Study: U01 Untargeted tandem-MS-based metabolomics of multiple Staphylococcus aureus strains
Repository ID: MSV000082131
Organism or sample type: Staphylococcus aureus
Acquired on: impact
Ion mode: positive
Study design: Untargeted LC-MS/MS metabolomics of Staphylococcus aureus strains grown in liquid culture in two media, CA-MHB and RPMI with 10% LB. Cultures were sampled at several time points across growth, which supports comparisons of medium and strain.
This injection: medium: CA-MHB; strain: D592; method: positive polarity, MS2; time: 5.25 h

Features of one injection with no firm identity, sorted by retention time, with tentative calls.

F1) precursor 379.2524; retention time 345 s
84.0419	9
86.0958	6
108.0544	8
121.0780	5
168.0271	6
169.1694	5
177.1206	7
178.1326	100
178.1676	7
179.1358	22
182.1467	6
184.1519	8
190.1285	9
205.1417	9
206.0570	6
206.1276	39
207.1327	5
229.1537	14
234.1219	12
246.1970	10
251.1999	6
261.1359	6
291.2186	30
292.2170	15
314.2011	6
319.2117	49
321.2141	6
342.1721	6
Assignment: Fragments with one fitting formula: 169.1694 C10H21N2+, 86.0958 C5H12N+. Formula: undetermined. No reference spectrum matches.

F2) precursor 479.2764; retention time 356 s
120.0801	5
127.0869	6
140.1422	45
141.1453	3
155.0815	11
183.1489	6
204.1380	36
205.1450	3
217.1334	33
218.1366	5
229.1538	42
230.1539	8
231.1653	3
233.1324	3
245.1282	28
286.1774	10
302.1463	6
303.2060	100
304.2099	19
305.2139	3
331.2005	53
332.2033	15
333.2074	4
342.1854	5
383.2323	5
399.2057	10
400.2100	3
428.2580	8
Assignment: Fragments with one fitting formula: 140.1422 C9H18N+, 127.0869 C6H11N2O+. Formula: undetermined. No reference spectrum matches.

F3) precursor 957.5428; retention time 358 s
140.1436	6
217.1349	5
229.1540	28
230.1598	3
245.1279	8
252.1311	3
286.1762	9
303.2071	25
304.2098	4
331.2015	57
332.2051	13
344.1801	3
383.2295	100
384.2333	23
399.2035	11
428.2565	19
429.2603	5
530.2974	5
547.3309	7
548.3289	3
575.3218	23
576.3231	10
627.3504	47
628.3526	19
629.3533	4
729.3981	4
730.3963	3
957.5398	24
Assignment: C51H73N8O10+; most likely C51H72N8O10 as [M+H]+. No structure assigned. A better scan would help confirm this. Confidence 0.76.
Peaks:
957.5398 = C51H73N8O10+ precursor
245.1279 = C14H17N2O2+
229.1540 = C11H21N2O3+
140.1436 = C9H18N+

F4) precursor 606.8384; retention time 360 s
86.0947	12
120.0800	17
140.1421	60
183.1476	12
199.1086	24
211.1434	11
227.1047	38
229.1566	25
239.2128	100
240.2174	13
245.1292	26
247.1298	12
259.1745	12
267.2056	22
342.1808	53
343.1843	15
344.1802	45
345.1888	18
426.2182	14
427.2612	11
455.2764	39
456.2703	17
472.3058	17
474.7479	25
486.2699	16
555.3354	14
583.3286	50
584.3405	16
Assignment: Fragments with one fitting formula: 140.1421 C9H18N+, 120.0800 C8H10N+, 86.0947 C5H12N+. Possible markers: 120.0800 (phenylalanine immonium). Formula: undetermined. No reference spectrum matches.

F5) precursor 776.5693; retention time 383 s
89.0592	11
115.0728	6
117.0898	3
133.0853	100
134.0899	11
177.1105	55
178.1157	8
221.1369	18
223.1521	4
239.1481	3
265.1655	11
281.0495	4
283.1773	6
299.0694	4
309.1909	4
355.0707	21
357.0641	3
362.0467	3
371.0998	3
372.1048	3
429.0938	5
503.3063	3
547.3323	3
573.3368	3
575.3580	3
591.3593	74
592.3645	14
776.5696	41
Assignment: Best ion formula, uncertain: C38H82NO14+. Confidence 0.58.
Peaks:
776.5696 = C38H82NO14+ precursor
591.3593 = C26H55O14+ (C12H27N lost)
309.1909 = C14H29O7+
221.1369 = C10H21O5+
177.1105 = C8H17O4+
133.0853 = C6H13O3+
89.0592 = C4H9O2+
Chance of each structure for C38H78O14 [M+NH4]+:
CCCCCCCCCCCCOCCOCCOCCOCCOCCOCCOCCOCCOCCOCCOCCOCCOCCO (0.22)
none of these (0.78)

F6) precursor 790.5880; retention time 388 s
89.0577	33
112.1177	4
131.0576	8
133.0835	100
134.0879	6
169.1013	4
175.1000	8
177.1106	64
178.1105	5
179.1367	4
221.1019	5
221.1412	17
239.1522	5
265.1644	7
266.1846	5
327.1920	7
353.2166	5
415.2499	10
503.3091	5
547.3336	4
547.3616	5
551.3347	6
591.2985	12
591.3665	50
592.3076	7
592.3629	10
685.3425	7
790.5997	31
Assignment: Best ion formula, uncertain: C39H84NO14+. This spectrum alone may not be enough to confirm it. Some main peaks are unassigned, so the spectrum may be mixed.

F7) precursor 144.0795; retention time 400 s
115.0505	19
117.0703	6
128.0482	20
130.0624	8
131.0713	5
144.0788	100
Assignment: Best ion formula, uncertain: C10H10N+. Confidence 0.64.
Peaks:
144.0788 = C10H10N+ precursor
128.0482 = C9H6N+ (CH4 lost)
117.0703 = C9H9+ (HCN lost)

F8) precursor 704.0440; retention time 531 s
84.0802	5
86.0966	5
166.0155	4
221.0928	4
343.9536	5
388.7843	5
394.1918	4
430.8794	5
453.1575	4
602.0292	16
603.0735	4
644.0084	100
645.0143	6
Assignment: Fragments with one fitting formula: 86.0966 C5H12N+, 84.0802 C5H10N+. Formula: undetermined. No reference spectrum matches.
